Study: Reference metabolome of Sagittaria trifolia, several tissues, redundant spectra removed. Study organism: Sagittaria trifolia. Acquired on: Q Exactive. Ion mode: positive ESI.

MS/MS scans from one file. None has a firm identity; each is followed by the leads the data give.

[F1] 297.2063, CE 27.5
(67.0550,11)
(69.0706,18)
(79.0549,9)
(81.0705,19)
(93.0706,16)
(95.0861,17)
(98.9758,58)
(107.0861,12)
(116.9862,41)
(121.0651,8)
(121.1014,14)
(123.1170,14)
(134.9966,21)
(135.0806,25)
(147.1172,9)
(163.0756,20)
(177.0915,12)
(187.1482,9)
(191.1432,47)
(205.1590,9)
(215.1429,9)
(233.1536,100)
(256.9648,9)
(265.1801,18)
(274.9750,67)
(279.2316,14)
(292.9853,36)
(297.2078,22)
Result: Ion C17H29O4+, likely [M+H]+ of C17H28O4; structure open.
Fragment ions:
- 67.0550 C5H7+
- 69.0706 C5H9+
- 79.0549 C6H7+
- 81.0705 C6H9+
- 93.0706 C7H9+
- 95.0861 C7H11+
- 107.0861 C8H11+
- 121.0651 C8H9O+
- 121.1014 C9H13+
- 123.1170 C9H15+
- 135.0806 C9H11O+
- 147.1172 C11H15+
- 163.0756 C10H11O2+
- 187.1482 C14H19+
- 191.1432 C13H19O+
- 205.1590 C14H21O+ (C3H8O3 lost)
- 215.1429 C15H19O+ (C2H10O3 lost)
- 233.1536 C15H21O2+ (C2H8O2 lost)
- 265.1801 C16H25O3+ (CH4O lost)
- 297.2078 C17H29O4+ precursor

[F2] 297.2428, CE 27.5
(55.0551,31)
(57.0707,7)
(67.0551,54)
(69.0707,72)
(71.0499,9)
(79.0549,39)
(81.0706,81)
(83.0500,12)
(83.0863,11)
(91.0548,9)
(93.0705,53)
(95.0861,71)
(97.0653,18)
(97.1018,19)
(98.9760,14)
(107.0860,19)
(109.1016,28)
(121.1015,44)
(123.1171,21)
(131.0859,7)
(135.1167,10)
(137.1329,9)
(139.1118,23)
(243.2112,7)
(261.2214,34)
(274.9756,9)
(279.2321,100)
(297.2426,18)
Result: Probably FA 18:2;O, C18H32O3, as [M+H]+.
Fragment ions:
- 55.0551 C4H7+
- 57.0707 C4H9+
- 67.0551 C5H7+
- 69.0707 C5H9+
- 71.0499 C4H7O+
- 79.0549 C6H7+
- 81.0706 C6H9+
- 83.0500 C5H7O+
- 83.0863 C6H11+
- 91.0548 C7H7+
- 93.0705 C7H9+
- 95.0861 C7H11+
- 97.0653 C6H9O+
- 97.1018 C7H13+
- 107.0860 C8H11+
- 109.1016 C8H13+
- 121.1015 C9H13+
- 123.1171 C9H15+
- 131.0859 C10H11+
- 135.1167 C10H15+
- 137.1329 C10H17+
- 139.1118 C9H15O+
- 243.2112 C18H27+ (3 H2O lost)
- 261.2214 C18H29O+ (2 H2O lost)
- 279.2321 C18H31O2+ (H2O lost)
- 297.2426 C18H33O3+ precursor

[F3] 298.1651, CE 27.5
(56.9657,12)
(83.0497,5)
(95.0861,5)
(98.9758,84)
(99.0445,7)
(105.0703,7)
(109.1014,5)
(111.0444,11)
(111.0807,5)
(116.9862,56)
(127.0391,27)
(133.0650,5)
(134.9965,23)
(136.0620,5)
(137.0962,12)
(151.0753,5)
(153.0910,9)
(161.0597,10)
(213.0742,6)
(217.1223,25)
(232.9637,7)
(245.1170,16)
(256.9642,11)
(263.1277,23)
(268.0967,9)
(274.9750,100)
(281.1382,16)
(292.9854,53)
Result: Tentative composition C15H24NO5+. Much of the strong signal is not assigned to this ion.
